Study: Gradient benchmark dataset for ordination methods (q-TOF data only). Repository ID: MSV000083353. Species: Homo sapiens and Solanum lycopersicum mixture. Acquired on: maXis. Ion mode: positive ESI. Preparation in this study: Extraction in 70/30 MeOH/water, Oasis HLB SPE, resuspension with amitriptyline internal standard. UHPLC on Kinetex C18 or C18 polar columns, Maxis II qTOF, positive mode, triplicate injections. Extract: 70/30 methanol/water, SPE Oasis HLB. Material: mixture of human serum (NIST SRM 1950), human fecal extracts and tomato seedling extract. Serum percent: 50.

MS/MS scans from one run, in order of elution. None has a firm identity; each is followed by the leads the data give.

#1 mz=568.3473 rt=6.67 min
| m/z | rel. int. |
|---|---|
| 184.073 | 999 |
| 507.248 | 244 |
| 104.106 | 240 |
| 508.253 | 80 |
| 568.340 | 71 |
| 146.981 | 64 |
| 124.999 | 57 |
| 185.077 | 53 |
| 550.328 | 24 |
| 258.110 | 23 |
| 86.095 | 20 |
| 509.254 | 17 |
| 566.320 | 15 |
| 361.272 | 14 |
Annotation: Likely the lipid LPC 22:6 (C30H50NO7P, [M+H]+).
Peak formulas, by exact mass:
- m/z 568.340 precursor
- m/z 184.073 C5H15NO4P+
- m/z 124.999 C2H6O4P+
- m/z 104.106 C5H14NO+

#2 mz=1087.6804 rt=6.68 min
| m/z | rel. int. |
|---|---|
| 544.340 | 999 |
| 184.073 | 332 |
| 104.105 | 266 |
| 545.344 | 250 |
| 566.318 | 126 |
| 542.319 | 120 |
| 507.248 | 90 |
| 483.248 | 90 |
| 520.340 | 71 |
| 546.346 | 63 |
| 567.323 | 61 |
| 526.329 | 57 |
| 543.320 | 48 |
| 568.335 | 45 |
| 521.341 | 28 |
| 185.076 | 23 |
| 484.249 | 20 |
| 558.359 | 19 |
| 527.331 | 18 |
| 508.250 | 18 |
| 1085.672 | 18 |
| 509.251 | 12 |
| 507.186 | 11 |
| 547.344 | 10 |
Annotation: Ion formula C56H101N2O14P2+; adduct and structure open. Some main peaks are unassigned, so the spectrum may be mixed.

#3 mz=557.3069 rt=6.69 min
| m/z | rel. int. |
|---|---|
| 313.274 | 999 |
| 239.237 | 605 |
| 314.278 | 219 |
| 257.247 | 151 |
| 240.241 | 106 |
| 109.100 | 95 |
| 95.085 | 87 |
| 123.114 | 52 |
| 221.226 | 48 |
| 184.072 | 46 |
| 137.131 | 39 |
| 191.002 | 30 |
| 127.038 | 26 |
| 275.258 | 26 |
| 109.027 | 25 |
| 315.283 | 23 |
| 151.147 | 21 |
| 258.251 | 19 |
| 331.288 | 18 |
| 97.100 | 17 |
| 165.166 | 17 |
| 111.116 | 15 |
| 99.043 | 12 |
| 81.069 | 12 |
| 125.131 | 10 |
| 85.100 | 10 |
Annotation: A weak lead: SQMG 16:0, C25H48O11S, [M+H]+.
Peak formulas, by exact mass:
- m/z 313.274 C19H37O3+
- m/z 257.247 C16H33O2+
- m/z 239.237 C16H31O+
- m/z 221.226 C16H29+
- m/z 109.100 C8H13+
- m/z 95.085 C7H11+

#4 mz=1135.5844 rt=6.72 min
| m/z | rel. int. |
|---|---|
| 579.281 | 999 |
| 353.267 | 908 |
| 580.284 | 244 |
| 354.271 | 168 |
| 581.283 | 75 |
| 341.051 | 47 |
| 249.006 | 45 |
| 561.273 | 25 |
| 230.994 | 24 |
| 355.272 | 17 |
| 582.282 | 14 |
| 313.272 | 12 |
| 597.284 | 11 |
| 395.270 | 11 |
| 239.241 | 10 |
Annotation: Tentative composition C50H96NaO22S2+. Some main peaks are unassigned, so the spectrum may be mixed.

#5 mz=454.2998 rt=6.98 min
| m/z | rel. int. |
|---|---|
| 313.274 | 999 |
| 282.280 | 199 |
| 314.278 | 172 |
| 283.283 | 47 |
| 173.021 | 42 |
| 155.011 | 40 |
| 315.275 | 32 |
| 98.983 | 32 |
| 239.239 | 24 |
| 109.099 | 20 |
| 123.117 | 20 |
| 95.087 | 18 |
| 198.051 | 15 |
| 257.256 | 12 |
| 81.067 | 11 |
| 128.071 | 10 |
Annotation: Likely the lipid LPE 16:0 (C21H44NO7P, [M+H]+).
Peak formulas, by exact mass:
- m/z 313.274 C19H37O3+
- m/z 282.280 C18H36NO+

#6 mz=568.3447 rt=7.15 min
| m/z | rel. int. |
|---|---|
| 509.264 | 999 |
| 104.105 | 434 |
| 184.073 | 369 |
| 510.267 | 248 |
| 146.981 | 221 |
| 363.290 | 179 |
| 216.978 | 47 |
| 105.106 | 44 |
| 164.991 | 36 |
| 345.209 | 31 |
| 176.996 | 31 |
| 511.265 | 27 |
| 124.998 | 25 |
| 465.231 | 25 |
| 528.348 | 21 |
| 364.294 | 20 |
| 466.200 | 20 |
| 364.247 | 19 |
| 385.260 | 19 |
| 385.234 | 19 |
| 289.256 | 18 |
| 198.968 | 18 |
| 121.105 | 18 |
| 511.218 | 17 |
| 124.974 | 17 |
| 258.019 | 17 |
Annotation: A weak lead: LPC 22:6, C30H50NO7P, [M+H]+. This scan alone may not settle the call.
Peak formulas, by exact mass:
- m/z 509.264 C27H42O7P+ (loss of C3H9N)
- m/z 363.290 C23H39O3+
- m/z 184.073 C5H15NO4P+

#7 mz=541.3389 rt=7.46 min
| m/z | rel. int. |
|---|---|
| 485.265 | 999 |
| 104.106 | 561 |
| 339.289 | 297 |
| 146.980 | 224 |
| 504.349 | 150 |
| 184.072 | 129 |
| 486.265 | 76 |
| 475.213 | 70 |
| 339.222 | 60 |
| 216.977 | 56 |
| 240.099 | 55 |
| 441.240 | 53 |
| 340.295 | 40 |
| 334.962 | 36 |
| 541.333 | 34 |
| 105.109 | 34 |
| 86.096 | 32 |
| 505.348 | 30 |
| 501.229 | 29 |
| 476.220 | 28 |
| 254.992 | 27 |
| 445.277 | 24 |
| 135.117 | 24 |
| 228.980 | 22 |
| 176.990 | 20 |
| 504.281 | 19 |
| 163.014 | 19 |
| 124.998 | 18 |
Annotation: Tentative composition C30H45N4O5+. This spectrum alone may not be enough to confirm it. Some main peaks are unassigned, so the spectrum may be mixed.

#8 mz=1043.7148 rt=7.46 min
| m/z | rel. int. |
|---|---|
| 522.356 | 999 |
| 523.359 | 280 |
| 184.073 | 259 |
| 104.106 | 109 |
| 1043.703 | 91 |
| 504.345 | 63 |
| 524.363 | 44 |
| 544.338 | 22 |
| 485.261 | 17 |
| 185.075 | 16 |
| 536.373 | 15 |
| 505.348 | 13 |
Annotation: Ion formula C52H105N2O14P2+; adduct and structure open. Some main peaks are unassigned, so the spectrum may be mixed.

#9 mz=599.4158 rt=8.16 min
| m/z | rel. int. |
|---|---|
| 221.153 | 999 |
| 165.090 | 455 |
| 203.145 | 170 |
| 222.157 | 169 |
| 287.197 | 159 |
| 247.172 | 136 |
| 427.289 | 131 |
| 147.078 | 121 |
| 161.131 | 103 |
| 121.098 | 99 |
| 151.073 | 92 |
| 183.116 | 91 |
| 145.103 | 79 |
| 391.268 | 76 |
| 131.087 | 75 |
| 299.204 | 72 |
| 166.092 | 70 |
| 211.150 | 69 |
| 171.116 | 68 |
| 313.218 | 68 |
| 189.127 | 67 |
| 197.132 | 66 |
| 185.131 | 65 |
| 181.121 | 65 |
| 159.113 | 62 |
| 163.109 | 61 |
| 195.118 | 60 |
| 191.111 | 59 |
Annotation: Tentative composition C40H55O4+. Likely class: Prenol lipids.
Peak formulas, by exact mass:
- m/z 313.218 C21H29O2+
- m/z 299.204 C20H27O2+
- m/z 287.197 C19H27O2+
- m/z 221.153 C14H21O2+
- m/z 211.150 C16H19+
- m/z 203.145 C14H19O+
- m/z 197.132 C15H17+
- m/z 195.118 C15H15+
- m/z 189.127 C13H17O+
- m/z 185.131 C14H17+
- m/z 183.116 C14H15+
- m/z 181.121 C11H17O2+
- m/z 171.116 C13H15+
- m/z 165.090 C10H13O2+
- m/z 161.131 C12H17+
- m/z 145.103 C11H13+
- m/z 131.087 C10H11+

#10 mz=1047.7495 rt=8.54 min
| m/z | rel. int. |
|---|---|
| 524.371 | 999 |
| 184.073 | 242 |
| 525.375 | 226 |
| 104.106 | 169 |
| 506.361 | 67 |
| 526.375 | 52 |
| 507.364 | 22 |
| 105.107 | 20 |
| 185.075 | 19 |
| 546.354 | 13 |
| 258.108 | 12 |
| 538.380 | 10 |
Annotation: Ion formula C52H109N2O14P2+; adduct and structure open. Some main peaks are unassigned, so the spectrum may be mixed.

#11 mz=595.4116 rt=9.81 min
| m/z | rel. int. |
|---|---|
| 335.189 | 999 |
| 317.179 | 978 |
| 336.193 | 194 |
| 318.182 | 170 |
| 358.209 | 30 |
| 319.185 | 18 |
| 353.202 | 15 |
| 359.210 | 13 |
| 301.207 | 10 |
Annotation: Tentative composition C36H60KO4+. Another ion of the same compound would help confirm this. Some main peaks are unassigned, so the spectrum may be mixed.

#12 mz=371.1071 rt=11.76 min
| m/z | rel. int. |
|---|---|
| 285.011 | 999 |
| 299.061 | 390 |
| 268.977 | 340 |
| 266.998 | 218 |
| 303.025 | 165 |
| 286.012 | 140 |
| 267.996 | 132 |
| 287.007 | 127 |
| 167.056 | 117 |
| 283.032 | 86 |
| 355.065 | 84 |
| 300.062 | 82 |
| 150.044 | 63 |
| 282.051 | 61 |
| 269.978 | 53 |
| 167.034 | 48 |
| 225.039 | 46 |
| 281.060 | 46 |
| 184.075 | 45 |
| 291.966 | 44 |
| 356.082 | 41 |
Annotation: Likely siloxane background ion.

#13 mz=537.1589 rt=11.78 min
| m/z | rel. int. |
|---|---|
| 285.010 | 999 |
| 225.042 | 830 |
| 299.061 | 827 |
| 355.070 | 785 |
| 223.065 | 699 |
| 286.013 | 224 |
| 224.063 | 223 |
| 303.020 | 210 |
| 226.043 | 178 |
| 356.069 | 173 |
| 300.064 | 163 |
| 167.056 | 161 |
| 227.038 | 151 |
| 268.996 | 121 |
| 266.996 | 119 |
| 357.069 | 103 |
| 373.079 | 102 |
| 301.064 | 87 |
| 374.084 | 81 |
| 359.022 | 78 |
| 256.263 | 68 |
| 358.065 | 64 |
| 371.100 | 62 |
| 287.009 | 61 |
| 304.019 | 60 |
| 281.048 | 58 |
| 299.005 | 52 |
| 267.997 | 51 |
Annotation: Likely siloxane background ion.

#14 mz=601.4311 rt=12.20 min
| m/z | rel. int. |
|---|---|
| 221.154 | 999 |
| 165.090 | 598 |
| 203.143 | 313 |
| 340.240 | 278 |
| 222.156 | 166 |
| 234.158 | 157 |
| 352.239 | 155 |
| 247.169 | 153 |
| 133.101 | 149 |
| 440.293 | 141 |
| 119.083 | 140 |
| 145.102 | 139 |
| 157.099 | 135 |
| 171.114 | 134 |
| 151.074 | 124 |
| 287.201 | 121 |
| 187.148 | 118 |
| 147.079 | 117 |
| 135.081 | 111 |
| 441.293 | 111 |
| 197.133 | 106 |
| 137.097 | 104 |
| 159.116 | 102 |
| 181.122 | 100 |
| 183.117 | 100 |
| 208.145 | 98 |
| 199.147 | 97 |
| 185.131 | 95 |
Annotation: Tentative composition C40H57O4+.
Peak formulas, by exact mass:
- m/z 287.201 C19H27O2+
- m/z 247.169 C16H23O2+
- m/z 221.154 C14H21O2+
- m/z 203.143 C14H19O+
- m/z 199.147 C15H19+
- m/z 197.133 C15H17+
- m/z 187.148 C14H19+
- m/z 185.131 C14H17+
- m/z 183.117 C14H15+
- m/z 181.122 C11H17O2+
- m/z 165.090 C10H13O2+
- m/z 159.116 C12H15+
- m/z 157.099 C12H13+
- m/z 151.074 C9H11O2+
- m/z 147.079 C10H11O+
- m/z 145.102 C11H13+
- m/z 137.097 C9H13O+
- m/z 135.081 C9H11O+
- m/z 133.101 C10H13+

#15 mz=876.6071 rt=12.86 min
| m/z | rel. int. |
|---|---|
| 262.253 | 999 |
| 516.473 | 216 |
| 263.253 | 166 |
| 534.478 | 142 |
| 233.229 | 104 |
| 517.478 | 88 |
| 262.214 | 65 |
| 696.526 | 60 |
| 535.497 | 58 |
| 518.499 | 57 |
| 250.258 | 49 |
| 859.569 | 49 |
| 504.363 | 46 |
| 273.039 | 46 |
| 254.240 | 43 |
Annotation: A weak lead: Hex2Cer 34:2;O3, C46H85NO14, [M+H]+. This scan alone may not settle the call.
Peak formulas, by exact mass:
- m/z 859.569 C46H83O14+ (loss of NH3)
- m/z 534.478 C30H64NO6+
- m/z 518.499 C34H64NO2+
- m/z 516.473 C34H62NO2+
- m/z 273.039 C14H9O6+
- m/z 262.253 C18H32N+

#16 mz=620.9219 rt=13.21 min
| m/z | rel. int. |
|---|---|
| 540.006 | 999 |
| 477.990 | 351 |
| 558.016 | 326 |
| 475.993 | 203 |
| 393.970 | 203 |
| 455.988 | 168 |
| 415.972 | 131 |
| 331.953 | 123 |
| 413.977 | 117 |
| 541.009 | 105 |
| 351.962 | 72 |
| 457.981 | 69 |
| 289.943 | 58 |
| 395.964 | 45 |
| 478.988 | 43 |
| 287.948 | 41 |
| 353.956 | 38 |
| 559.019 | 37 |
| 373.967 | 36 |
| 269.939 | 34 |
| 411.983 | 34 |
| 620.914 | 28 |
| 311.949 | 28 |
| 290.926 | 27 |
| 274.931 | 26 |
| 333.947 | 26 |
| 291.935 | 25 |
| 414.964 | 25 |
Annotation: Likely inorganic or metal-containing ion.

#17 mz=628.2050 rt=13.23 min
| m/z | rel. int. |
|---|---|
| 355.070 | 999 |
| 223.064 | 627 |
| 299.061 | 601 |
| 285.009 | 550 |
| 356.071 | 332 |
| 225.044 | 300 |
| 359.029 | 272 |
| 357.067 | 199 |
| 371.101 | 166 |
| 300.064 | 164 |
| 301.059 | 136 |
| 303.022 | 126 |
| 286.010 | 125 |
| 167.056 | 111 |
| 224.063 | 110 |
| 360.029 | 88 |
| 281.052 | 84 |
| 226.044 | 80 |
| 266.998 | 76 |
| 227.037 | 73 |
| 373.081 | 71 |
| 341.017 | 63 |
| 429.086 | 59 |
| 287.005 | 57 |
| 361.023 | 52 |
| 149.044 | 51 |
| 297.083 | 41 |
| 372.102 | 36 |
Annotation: Likely siloxane background ion.

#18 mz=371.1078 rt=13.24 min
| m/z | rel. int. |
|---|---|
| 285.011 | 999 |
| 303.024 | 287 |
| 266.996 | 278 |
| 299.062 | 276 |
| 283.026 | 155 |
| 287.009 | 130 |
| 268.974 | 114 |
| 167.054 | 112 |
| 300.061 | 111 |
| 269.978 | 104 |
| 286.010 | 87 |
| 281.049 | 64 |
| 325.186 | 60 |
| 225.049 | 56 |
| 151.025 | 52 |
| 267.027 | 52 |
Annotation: Likely siloxane background ion.

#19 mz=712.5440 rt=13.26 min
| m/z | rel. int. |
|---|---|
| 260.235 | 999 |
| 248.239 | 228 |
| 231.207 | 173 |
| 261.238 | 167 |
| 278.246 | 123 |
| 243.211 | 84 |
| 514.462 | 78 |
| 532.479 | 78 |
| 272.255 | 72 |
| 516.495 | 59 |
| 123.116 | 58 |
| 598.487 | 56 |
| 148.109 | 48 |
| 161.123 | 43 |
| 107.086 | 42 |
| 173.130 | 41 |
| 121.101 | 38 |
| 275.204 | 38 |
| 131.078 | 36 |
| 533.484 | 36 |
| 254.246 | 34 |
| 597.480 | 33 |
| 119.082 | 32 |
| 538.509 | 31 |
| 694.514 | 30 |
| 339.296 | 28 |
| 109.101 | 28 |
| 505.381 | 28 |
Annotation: A weak lead: HexCer 34:3;O3, C40H73NO9, [M+H]+. This scan alone may not settle the call.
Peak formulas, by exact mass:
- m/z 598.487 C38H64NO4+
- m/z 516.495 C31H66NO4+
- m/z 514.462 C34H60NO2+
- m/z 278.246 C18H32NO+
- m/z 272.255 C16H34NO2+
- m/z 260.235 C18H30N+
- m/z 248.239 C17H30N+
- m/z 243.211 C18H27+
- m/z 173.130 C13H17+
- m/z 123.116 C9H15+
- m/z 107.086 C8H11+
